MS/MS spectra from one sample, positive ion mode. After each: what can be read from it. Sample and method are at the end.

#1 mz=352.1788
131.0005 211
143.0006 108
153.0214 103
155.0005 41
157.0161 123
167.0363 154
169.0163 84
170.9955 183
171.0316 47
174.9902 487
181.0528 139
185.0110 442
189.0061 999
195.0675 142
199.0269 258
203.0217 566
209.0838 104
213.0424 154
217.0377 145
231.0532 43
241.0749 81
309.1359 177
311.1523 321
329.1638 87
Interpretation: Reads as metal adduct ion. It comes off at 7.7 min.

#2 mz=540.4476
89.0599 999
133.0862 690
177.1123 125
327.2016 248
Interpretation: Tentatively CCCCCCCCCCCCCCOCCOCCOCCOCCOCCOCCOCCO or a related isomer (C28H58O8, [M+NH4]+). It comes off at 7.8 min.
Annotated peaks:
  m/z 327.2016 C14H31O8+
Possible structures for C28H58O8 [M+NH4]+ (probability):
  CCCCCCCCCCCCCCOCCOCCOCCOCCOCCOCCOCCO 0.61
  not listed 0.39

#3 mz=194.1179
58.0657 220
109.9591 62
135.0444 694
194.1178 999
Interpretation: Tentatively (4-carboxyphenyl)methyl-trimethylazanium, C[N+](C)(C)Cc1ccc(C(=O)O)cc1 (C11H16NO2, [M]+). It comes off at 7.5 min.
Annotated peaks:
  m/z 58.0657 C3H8N+
  m/z 135.0444 C8H7O2+ loss of C3H9N
  m/z 194.1178 precursor
Possible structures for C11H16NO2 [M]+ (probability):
  (4-carboxyphenyl)methyl-trimethylazanium, C[N+](C)(C)Cc1ccc(C(=O)O)cc1 0.57
  (3-carboxyphenyl)methyl-trimethylazanium, C[N+](C)(C)Cc1cccc(C(=O)O)c1 0.06
  not listed 0.37

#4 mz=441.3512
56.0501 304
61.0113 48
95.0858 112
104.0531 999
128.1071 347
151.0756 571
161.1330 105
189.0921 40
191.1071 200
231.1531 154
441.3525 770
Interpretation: Ion formula probably C25H49N2O2S+. Another ion of the same compound would help confirm this. It comes off at 7.6 min.
Annotated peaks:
  m/z 56.0501 C3H6N+
  m/z 61.0113 C2H5S+
  m/z 95.0858 C7H11+
  m/z 104.0531 C4H10NS+
  m/z 128.1071 C7H14NO+
  m/z 151.0756 C9H11O2+
  m/z 161.1330 C12H17+
  m/z 189.0921 C12H13O2+
  m/z 191.1071 C12H15O2+
  m/z 231.1531 C11H23N2OS+
  m/z 441.3525 precursor

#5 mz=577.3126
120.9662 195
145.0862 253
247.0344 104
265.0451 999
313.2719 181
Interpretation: Ion formula probably C26H51NaO10P+. It comes off at 7.5 min.
Annotated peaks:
  m/z 145.0862 C7H13O3+
  m/z 247.0344 C7H13NaO6P+
  m/z 265.0451 C7H15NaO7P+

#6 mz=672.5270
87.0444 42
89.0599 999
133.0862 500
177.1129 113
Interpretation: Ion C34H74NO11+, likely [M+NH4]+ of C34H70O11; structure open. It comes off at 7.7 min.
Annotated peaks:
  m/z 87.0444 C4H7O2+
  m/z 89.0599 C4H9O2+
  m/z 133.0862 C6H13O3+
  m/z 177.1129 C8H17O4+
Possible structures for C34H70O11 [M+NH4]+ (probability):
  CCCCCCCCCCCCCCOCCOCCOCCOCCOCCOCCOCCOCCOCCOCCO 0.28
  CCCCCCCCCCCCC(C)OCCOCCOCCOCCOCCOCCOCCOCCOCCOCCO (in silico) 0.05
  not listed 0.67

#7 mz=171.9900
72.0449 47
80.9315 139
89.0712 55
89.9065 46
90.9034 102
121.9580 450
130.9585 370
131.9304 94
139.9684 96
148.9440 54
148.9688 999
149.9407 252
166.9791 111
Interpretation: Reads as inorganic or metal-containing ion. It comes off at 7.6 min.

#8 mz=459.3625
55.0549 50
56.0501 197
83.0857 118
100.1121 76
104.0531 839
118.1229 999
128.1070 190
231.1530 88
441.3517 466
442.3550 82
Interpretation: Ion C25H51N2O3S+, likely [M+H]+ of C25H50N2O3S; structure open. Likely class: Carboxylic acids and derivatives. It comes off at 7.5 min.
Annotated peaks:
  m/z 55.0549 C4H7+
  m/z 56.0501 C3H6N+
  m/z 83.0857 C6H11+
  m/z 100.1121 C6H14N+
  m/z 104.0531 C4H10NS+
  m/z 118.1229 C6H16NO+
  m/z 128.1070 C7H14NO+
  m/z 231.1530 C11H23N2OS+
  m/z 441.3517 C25H49N2O2S+ loss of H2O
Possible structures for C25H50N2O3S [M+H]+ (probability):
  CCCCCCCCCCCCCC(=O)NC(CCSC)C(=O)NC(CO)CC(C)C (in silico) 0.10
  not listed 0.90

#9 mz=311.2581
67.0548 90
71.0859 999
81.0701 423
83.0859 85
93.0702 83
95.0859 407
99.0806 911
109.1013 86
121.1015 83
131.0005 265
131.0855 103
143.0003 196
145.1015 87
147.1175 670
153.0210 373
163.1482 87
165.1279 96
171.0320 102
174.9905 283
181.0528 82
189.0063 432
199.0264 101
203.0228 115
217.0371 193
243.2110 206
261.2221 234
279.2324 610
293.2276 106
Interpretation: Tentatively the lipid FA 18:2;O methyl ester (C19H34O3, [M+H]+). It comes off at 7.8 min.
Annotated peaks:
  m/z 67.0548 C5H7+
  m/z 71.0859 C5H11+
  m/z 81.0701 C6H9+
  m/z 83.0859 C6H11+
  m/z 93.0702 C7H9+
  m/z 95.0859 C7H11+
  m/z 99.0806 C6H11O+
  m/z 109.1013 C8H13+
  m/z 121.1015 C9H13+
  m/z 131.0855 C10H11+
  m/z 145.1015 C11H13+
  m/z 147.1175 C11H15+
  m/z 163.1482 C12H19+
  m/z 165.1279 C11H17O+
  m/z 243.2110 C18H27+ loss of CH8O3
  m/z 261.2221 C18H29O+ loss of CH6O2
  m/z 279.2324 C18H31O2+ loss of CH4O

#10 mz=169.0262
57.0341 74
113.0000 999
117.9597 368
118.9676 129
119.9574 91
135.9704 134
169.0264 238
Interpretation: Ion C4H10O5P+, likely [M+H]+ of C4H9O5P; structure open. Likely class: Organic phosphoric acids and derivatives. A better scan would help confirm this. It comes off at 7.7 min.
Annotated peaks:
  m/z 57.0341 C3H5O+
  m/z 113.0000 CH6O4P+ loss of C3H4O
  m/z 169.0264 precursor
Possible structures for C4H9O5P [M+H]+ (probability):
  methyl oxiran-2-ylmethyl hydrogen phosphate, COP(=O)(O)OCC1CO1 0.12
  COP1(=O)OCC(O)CO1 0.03
  not listed 0.85

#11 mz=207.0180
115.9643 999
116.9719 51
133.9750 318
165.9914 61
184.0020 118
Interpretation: Reads as inorganic or metal-containing ion. A better scan would help confirm this. It comes off at 7.7 min.

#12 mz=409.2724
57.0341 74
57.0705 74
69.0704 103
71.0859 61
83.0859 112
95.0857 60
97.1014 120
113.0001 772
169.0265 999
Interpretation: Ion C20H42O6P+, likely [M+H]+ of C20H41O6P; structure open. It comes off at 7.6 min.
Annotated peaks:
  m/z 57.0341 C3H5O+
  m/z 57.0705 C4H9+
  m/z 69.0704 C5H9+
  m/z 71.0859 C5H11+
  m/z 83.0859 C6H11+
  m/z 95.0857 C7H11+
  m/z 97.1014 C7H13+
  m/z 113.0001 CH6O4P+
  m/z 169.0265 C4H10O5P+
Possible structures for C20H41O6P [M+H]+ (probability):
  CCCCCCCCCCCCCCCC1OCC(COP(=O)(O)OC)O1 (in silico) 0.19
  not listed 0.81

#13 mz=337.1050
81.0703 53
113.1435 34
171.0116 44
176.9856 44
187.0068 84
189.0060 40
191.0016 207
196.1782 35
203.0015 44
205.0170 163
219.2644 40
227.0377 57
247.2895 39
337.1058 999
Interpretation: Ion formula probably C18H18NaO5+. A better scan would help confirm this. It comes off at 7.6 min.

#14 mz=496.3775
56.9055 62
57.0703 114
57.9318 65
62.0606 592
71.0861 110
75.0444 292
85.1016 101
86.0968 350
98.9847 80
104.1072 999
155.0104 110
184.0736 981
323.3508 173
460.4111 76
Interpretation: Tentatively the lipid LPC O-17:0 (C25H54NO6P, [M+H]+). It comes off at 7.7 min.
Annotated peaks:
  m/z 57.0703 C4H9+
  m/z 62.0606 C2H8NO+
  m/z 71.0861 C5H11+
  m/z 75.0444 C3H7O2+
  m/z 85.1016 C6H13+
  m/z 86.0968 C5H12N+
  m/z 98.9847 H4O4P+
  m/z 104.1072 C5H14NO+
  m/z 155.0104 C3H8O5P+
  m/z 184.0736 C5H15NO4P+

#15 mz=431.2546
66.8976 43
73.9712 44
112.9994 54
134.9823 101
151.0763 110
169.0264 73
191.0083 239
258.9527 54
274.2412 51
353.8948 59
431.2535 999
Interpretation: Ion formula probably C24H35N2O5+. A better scan would help confirm this. It comes off at 7.6 min.

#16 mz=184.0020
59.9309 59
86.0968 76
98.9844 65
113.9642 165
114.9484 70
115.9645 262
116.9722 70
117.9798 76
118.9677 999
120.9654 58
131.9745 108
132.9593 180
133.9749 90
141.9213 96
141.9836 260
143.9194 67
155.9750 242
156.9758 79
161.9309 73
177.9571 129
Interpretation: Reads as inorganic or metal-containing ion. It comes off at 7.6 min.

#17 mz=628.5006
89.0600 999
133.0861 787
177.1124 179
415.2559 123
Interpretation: Tentatively CCCCCCCCCCCCCCOCCOCCOCCOCCOCCOCCOCCOCCOCCO or a related isomer (C32H66O10, [M+NH4]+). Likely class: Organooxygen compounds. It comes off at 7.7 min.
Annotated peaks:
  m/z 89.0600 C4H9O2+
  m/z 133.0861 C6H13O3+
  m/z 177.1124 C8H17O4+
  m/z 415.2559 C18H39O10+
Possible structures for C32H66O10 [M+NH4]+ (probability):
  CCCCCCCCCCCCCCOCCOCCOCCOCCOCCOCCOCCOCCOCCO 0.66
  not listed 0.34

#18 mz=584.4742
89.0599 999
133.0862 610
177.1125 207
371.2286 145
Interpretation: Tentatively CCCCCCCCCCCCCCOCCOCCOCCOCCOCCOCCOCCOCCO or a related isomer (C30H62O9, [M+NH4]+). Likely class: Organooxygen compounds. It comes off at 7.7 min.
Annotated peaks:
  m/z 89.0599 C4H9O2+
  m/z 133.0862 C6H13O3+
  m/z 177.1125 C8H17O4+
  m/z 371.2286 C16H35O9+
Possible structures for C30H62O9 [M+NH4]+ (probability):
  CCCCCCCCCCCCCCOCCOCCOCCOCCOCCOCCOCCOCCO 0.60
  not listed 0.40

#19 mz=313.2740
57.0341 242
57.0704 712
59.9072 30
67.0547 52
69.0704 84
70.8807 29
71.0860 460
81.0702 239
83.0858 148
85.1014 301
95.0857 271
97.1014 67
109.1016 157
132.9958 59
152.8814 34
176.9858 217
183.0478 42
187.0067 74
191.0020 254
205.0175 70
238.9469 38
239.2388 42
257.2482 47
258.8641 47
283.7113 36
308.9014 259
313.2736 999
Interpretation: Probably MG 16:0, C19H38O4, as [M+H-H2O]+. It comes off at 7.7 min.
Annotated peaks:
  m/z 57.0341 C3H5O+
  m/z 57.0704 C4H9+
  m/z 67.0547 C5H7+
  m/z 69.0704 C5H9+
  m/z 71.0860 C5H11+
  m/z 81.0702 C6H9+
  m/z 83.0858 C6H11+
  m/z 85.1014 C6H13+
  m/z 95.0857 C7H11+
  m/z 97.1014 C7H13+
  m/z 109.1016 C8H13+
  m/z 257.2482 C16H33O2+ loss of C3H4O
  m/z 313.2736 precursor

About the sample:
Source: Mus musculus
MS platform: Q Exactive
Method: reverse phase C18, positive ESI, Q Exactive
Extract: methanol-water (1:1)
Material: colon
Project: ABX 3D Mouse Plates 1-16
MassIVE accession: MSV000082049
